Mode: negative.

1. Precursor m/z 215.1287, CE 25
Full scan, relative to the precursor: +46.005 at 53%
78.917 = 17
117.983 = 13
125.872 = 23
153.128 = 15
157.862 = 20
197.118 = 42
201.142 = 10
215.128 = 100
C11H19O4-; most likely C11H20O4 as [M-H]-. No structure assigned. Retention 23.4 min.

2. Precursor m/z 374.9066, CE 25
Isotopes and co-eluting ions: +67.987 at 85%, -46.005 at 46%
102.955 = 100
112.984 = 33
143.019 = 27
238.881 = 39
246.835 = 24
Likely inorganic or metal-containing ion. Estimated probability 0.65. Retention 23.4 min.

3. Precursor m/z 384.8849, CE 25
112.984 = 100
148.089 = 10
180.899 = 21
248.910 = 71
Likely inorganic or metal-containing ion. Estimated probability 0.80. The spectrum may be mixed. Retention 23.4 min.

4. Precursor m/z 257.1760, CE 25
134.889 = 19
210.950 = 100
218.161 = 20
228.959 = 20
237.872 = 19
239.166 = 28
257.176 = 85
Best ion formula, uncertain: C14H25O4-. Some main peaks are unassigned, so the spectrum may be mixed. The spectrum may be mixed. Retention 23.4 min.

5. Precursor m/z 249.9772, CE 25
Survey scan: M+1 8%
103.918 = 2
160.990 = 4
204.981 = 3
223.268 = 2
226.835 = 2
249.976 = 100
Likely inorganic or metal-containing ion. This scan alone may not settle the call. Estimated probability 0.78. Retention 23.4 min.

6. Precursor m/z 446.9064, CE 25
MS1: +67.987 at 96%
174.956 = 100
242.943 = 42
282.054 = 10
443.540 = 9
Likely inorganic or metal-containing ion. Estimated probability 0.65. Retention 23.4 min.

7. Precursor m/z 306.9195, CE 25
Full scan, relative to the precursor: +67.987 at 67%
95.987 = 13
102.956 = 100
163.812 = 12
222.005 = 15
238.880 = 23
Likely inorganic or metal-containing ion. Estimated probability 0.65. Retention 23.4 min.

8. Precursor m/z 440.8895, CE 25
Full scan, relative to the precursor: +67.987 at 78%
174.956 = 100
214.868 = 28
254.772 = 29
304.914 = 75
Likely inorganic or metal-containing ion. Estimated probability 0.65. Retention 23.4 min.

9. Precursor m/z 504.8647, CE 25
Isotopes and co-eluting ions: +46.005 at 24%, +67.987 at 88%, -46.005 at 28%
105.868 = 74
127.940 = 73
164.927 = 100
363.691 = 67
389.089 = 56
Likely inorganic or metal-containing ion. Estimated probability 0.65. Retention 23.4 min.

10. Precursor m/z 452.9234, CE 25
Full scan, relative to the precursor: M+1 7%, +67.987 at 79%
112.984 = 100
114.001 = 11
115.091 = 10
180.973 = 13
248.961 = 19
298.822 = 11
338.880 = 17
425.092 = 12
Likely inorganic or metal-containing ion. Estimated probability 0.80. Retention 23.4 min.

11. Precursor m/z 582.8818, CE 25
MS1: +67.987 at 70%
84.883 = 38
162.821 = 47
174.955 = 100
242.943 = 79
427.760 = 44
Likely inorganic or metal-containing ion. Estimated probability 0.65. Retention 23.4 min.

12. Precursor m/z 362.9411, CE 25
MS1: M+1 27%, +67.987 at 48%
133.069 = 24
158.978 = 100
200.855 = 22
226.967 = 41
Likely inorganic or metal-containing ion. Estimated probability 0.65. Retention 23.5 min.

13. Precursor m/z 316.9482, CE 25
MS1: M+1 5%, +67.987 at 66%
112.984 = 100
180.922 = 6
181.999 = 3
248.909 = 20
Likely inorganic or metal-containing ion. Estimated probability 0.80. Retention 23.5 min.

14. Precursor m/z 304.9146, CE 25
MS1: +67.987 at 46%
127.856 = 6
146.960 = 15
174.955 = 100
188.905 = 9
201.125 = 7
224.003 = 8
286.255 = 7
Likely inorganic or metal-containing ion. Estimated probability 0.65. Retention 23.5 min.

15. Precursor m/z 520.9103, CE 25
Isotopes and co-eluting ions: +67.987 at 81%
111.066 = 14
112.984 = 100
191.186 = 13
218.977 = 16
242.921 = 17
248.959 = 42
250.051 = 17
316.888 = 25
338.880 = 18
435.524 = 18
Likely inorganic or metal-containing ion. Estimated probability 0.80. Retention 23.5 min.

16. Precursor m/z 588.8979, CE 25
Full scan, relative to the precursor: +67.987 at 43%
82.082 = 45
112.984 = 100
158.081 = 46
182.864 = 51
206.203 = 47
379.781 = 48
Likely inorganic or metal-containing ion. This scan alone may not settle the call. Estimated probability 0.78. Retention 23.5 min.

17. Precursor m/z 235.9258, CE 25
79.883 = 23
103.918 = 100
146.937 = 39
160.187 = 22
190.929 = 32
Likely inorganic or metal-containing ion. Estimated probability 0.65. Retention 23.5 min.

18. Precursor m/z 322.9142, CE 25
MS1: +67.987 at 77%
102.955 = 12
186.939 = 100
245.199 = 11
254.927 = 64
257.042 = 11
Likely inorganic or metal-containing ion. Estimated probability 0.65. Retention 23.5 min.

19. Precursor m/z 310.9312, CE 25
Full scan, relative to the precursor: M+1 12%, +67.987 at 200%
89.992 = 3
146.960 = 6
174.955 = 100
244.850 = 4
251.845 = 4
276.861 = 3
Likely inorganic or metal-containing ion. Estimated probability 0.65. Retention 23.5 min.

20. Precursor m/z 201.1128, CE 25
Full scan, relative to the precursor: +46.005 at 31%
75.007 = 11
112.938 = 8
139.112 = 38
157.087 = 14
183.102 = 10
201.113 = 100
Best ion formula, uncertain: C10H17O4-. Retention 23.5 min.

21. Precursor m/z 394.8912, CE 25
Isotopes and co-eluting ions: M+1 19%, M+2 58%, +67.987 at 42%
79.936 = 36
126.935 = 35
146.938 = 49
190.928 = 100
Likely inorganic or metal-containing ion. Estimated probability 0.65. Retention 23.5 min.

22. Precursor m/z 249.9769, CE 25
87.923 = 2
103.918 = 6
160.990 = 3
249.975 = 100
Likely inorganic or metal-containing ion. This scan alone may not settle the call. Estimated probability 0.77. Retention 23.5 min.

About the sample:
Organism or sample type: Homo sapiens
Acquired on: Thermo Q Exactive Orbitrap
Preparation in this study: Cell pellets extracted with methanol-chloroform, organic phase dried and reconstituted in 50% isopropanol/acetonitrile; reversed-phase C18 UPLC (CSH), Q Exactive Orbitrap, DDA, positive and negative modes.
Strain: RCC4
Medium: DMEM with 10% fetal bovine serum
Method: negative ion mode
Material: renal cancer cells
Extract: methanol-chloroform lipid extraction
Genotype: STBD1 knockdown (shSTBD1)
Study: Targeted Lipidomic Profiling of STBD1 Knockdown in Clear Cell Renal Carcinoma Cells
